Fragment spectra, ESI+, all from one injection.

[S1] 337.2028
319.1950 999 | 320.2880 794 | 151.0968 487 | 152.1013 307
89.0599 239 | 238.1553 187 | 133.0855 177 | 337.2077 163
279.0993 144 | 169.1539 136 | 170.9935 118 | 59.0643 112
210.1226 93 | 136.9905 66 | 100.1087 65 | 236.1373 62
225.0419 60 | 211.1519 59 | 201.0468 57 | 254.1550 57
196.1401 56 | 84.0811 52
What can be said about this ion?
Fragments with one fitting formula: 89.0599 C4H9O2+, 84.0811 C5H10N+. Commonly read as 89.0599 (polyethylene glycol unit), though other structures fit. Retention 113 s.

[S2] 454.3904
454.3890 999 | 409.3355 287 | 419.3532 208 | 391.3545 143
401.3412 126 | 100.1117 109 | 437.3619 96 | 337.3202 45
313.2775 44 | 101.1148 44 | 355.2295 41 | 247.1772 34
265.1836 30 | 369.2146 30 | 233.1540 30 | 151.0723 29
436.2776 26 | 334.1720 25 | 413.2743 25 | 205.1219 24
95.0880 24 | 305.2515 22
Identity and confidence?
Mass differences fit NH3 to 437.3619, H2O + NH3 to 419.3532. Fragments with one fitting formula: 100.1117 C6H14N+. Retention 116 s.

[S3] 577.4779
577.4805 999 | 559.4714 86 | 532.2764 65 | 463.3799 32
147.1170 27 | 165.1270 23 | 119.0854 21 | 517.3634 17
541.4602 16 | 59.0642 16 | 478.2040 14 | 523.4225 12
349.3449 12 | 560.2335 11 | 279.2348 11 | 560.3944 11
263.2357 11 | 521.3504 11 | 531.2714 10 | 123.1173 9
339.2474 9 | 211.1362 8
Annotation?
Fragments with one fitting formula: 147.1170 C11H15+, 123.1173 C9H15+, 119.0854 C9H11+. Retention 109 s.

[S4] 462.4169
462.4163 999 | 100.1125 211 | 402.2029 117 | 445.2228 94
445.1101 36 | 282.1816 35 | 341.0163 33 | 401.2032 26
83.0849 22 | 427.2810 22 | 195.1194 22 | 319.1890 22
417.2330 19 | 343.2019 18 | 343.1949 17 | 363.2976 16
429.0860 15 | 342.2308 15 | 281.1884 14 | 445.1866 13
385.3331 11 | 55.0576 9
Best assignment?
Fragments with one fitting formula: 100.1125 C6H14N+, 83.0849 C6H11+. Retention 108 s.

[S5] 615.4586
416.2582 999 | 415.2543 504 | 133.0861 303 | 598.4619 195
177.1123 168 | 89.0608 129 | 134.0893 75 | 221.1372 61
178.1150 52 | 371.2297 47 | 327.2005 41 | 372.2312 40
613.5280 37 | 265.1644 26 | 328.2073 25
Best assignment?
Composition C36H64NaO6+; not identified further. This ion alone may not settle the call. Retention 114 s.

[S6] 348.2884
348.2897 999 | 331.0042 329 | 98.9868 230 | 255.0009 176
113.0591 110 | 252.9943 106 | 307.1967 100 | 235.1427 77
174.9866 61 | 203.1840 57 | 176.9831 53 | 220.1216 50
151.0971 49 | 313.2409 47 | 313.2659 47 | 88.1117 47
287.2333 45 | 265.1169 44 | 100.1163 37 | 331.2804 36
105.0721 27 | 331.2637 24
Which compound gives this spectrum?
Tentative composition C22H38NO2+. A better scan would help confirm this. Retention 118 s.

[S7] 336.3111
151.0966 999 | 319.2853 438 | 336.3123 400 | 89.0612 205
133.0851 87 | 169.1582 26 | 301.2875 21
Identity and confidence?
[M+NH4]+ of C18H38O4; probably Triethylene Glycol Monododecyl Ether, CCCCCCCCCCCCOCCOCCOCCO or a near isomer. Likely class: Organooxygen compounds. Retention 110 s.
Structure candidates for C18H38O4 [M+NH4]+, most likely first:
- Triethylene Glycol Monododecyl Ether, CCCCCCCCCCCCOCCOCCOCCO 0.80
- 2-[2-[2-(10-methylundecoxy)ethoxy]ethoxy]ethanol, CC(C)CCCCCCCCCOCCOCCOCCO 0.03
- other 0.17
Peak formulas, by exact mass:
- m/z 336.3123 C18H42NO4+ (precursor)
- m/z 319.2853 C18H39O4+ (NH3 lost)
- m/z 151.0966 C6H15O4+

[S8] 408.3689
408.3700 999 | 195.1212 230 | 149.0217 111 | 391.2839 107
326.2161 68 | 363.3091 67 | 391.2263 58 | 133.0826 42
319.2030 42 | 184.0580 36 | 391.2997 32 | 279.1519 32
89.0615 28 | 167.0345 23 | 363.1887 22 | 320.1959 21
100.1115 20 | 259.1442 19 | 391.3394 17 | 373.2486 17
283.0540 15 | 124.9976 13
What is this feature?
Tentative composition C22H50NO5+. Retention 108 s.

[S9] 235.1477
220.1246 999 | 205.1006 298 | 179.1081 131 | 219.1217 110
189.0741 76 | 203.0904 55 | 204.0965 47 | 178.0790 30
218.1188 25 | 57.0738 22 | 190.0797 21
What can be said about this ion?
Tentative composition C18H19+. Retention 113 s.
Peak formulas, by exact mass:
- m/z 220.1246 C17H16+•
- m/z 205.1006 C16H13+ (C2H6 lost)

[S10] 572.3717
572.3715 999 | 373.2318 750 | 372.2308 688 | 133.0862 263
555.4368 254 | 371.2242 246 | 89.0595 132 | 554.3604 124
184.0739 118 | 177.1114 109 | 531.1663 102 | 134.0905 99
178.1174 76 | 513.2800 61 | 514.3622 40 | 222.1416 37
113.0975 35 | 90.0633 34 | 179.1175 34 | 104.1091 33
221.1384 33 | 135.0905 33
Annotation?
Composition C30H55NO7P+; not identified further. Likely class: Glycerophospholipids. Retention 114 s.
Peak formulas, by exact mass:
- m/z 572.3715 C30H55NO7P+ (precursor)
- m/z 554.3604 C30H53NO6P+ (H2O lost)
- m/z 372.2308 C19H35NO4P+
- m/z 371.2242 C19H34NO4P+•
- m/z 184.0739 C5H15NO4P+

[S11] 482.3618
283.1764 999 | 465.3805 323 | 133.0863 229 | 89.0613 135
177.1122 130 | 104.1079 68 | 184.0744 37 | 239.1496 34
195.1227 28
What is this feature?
Tentative composition C24H53NO6P+. Retention 116 s.

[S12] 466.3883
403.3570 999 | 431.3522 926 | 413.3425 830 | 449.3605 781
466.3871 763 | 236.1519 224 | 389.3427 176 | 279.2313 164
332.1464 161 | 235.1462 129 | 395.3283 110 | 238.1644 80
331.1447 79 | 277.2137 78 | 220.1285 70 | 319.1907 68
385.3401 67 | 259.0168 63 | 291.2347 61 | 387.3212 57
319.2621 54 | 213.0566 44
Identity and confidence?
A weak lead: FA 28:4;O2, C28H48O4, [M+NH4]+. Retention 113 s.
Peak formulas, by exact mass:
- m/z 466.3871 C28H52NO4+ (precursor)
- m/z 449.3605 C28H49O4+ (NH3 lost)
- m/z 431.3522 C28H47O3+ (H2O + NH3 lost)
- m/z 413.3425 C28H45O2+ (2 H2O + NH3 lost)
- m/z 403.3570 C27H47O2+ (CH5NO2 lost)
- m/z 389.3427 C26H45O2+ (C2H7NO2 lost)
- m/z 319.2621 C21H35O2+
- m/z 279.2313 C18H31O2+

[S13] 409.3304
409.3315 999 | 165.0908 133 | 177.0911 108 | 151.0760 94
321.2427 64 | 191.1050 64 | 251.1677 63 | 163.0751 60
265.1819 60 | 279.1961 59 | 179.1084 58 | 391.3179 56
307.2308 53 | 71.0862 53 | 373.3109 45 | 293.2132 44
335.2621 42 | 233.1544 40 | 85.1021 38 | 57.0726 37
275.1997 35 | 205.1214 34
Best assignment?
Tentative composition C25H45O4+. A better scan would help confirm this. Retention 115 s.
Peak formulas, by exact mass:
- m/z 409.3315 C25H45O4+ (precursor)
- m/z 373.3109 C25H41O2+ (2 H2O lost)
- m/z 321.2427 C20H33O3+ (C5H12O lost)
- m/z 293.2132 C18H29O3+
- m/z 279.1961 C17H27O3+
- m/z 265.1819 C16H25O3+
- m/z 205.1214 C13H17O2+
- m/z 177.0911 C11H13O2+
- m/z 165.0908 C10H13O2+
- m/z 163.0751 C10H11O2+
- m/z 151.0760 C9H11O2+
- m/z 85.1021 C6H13+
- m/z 71.0862 C5H11+

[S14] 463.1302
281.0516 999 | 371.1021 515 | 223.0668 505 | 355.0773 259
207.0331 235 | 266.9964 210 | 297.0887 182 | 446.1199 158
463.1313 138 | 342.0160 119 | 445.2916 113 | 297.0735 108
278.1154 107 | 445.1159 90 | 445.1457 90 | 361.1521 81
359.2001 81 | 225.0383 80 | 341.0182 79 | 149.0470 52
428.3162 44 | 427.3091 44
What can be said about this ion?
Reads as siloxane background ion. Retention 118 s.

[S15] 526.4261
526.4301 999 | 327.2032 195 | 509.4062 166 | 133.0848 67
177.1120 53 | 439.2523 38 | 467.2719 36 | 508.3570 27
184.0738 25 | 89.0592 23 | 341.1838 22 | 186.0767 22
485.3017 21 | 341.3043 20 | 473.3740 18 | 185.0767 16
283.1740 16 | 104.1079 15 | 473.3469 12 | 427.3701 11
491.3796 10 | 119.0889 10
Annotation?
Composition C34H56NO3+; not identified further. Retention 108 s.

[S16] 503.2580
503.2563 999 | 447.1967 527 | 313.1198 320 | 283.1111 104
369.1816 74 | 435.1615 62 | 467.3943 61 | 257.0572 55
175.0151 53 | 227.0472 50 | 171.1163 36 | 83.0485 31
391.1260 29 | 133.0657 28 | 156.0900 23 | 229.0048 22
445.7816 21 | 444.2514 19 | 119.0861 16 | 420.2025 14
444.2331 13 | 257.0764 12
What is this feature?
Mass differences fit C4H8 to 447.1967. Tentative formulas, best first: C27H39N2O5S+ (score 0.08, explains 75%). Retention 119 s.

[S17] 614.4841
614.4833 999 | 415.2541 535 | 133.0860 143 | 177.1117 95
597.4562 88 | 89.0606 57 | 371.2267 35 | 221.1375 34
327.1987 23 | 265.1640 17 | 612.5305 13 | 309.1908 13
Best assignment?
C31H68NO10+; most likely C31H64O10 as [M+NH4]+. No structure assigned. Retention 112 s.
Structure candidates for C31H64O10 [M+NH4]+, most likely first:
- CCCCCCCCCCCCCOCCOCCOCCOCCOCCOCCOCCOCCOCCO 0.05
- CCCCCCCC(CCCCC)OCCOCCOCCOCCOCCOCCOCCOCCOCCO 0.05
- CCCCCCCCCCCC(C)OCCOCCOCCOCCOCCOCCOCCOCCOCCO (in silico) 0.03
- other 0.87
Peak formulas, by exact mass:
- m/z 614.4833 C31H68NO10+ (precursor)
- m/z 597.4562 C31H65O10+ (NH3 lost)
- m/z 415.2541 C18H39O10+
- m/z 371.2267 C16H35O9+
- m/z 221.1375 C10H21O5+
- m/z 177.1117 C8H17O4+
- m/z 133.0860 C6H13O3+
- m/z 89.0606 C4H9O2+

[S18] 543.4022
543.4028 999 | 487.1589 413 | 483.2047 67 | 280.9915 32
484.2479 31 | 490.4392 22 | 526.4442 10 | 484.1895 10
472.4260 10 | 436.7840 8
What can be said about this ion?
Tentative composition C32H56NaO5+. This ion alone may not settle the call. Retention 114 s.

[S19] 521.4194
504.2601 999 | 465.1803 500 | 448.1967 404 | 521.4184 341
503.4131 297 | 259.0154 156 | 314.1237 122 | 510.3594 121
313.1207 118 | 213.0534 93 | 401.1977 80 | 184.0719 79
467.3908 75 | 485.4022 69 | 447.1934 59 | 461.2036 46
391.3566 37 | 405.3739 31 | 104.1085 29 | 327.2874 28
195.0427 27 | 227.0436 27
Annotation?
Tentative composition C32H57O5+. Some main peaks are unassigned, so the spectrum may be mixed. Retention 116 s.

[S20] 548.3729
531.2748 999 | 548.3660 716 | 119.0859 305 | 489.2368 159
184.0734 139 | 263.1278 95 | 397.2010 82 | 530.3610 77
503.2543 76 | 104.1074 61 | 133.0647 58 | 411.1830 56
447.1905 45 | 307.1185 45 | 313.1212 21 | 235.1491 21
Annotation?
Fragments with one fitting formula: 119.0859 C9H11+, 104.1074 C5H14NO+. Retention 117 s.

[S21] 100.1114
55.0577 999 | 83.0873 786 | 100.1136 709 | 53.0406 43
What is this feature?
Tentative composition C6H14N+. A better scan would help confirm this. Retention 115 s.

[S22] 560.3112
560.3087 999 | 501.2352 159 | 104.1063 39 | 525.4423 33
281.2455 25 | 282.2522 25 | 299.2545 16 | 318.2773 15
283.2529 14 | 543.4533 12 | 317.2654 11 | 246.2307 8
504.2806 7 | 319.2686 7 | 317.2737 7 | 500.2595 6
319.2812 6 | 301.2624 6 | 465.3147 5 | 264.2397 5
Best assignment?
Probably LPC 18:1, C26H52NO7P, as [M+K]+. Retention 112 s.
Peak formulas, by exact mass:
- m/z 560.3087 C26H52KNO7P+ (precursor)
- m/z 501.2352 C23H43KO7P+ (C3H9N lost)
- m/z 104.1063 C5H14NO+

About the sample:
Sample: method: reversed-phase LC-MS, positive mode, QTOF; run type: pooled QC
Project: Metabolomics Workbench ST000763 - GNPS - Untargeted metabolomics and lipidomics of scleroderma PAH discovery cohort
